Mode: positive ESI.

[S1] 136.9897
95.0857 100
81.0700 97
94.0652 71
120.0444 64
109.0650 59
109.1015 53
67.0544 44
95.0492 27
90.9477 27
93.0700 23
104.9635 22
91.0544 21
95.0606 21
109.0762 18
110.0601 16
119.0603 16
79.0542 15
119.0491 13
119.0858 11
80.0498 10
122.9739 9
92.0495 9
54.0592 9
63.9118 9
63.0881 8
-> Probably not a sample metabolite as such: iron adduct ion, FeC2H9O3+. A better scan would help confirm this. (p = 0.95). RT 2.5 min.

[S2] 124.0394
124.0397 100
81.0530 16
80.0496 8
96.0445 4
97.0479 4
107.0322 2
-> Neutral losses: CO to 96.0445, CO2 to 80.0496. The ion is C6H6NO2+. RT 2.5 min.

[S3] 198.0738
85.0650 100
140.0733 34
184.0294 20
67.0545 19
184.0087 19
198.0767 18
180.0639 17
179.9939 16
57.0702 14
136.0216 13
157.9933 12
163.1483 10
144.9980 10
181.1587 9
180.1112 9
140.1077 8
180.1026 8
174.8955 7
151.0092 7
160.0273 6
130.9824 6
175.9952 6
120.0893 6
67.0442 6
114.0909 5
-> Neutral losses: H2O to 180.0639. Tentative composition C7H13NNaO4+. (p = 0.59). RT 2.5 min.

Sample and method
Acquired on: Q Exactive HF
Preparation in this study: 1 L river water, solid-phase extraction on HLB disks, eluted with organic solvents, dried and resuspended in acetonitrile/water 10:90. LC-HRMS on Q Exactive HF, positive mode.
Run details: material: river surface water; setting: river, Luxembourg monitoring; extract: solid-phase extraction (HLB disk), acetonitrile/water 10:90; method: LC-HRMS Q Exactive HF, positive mode
Project: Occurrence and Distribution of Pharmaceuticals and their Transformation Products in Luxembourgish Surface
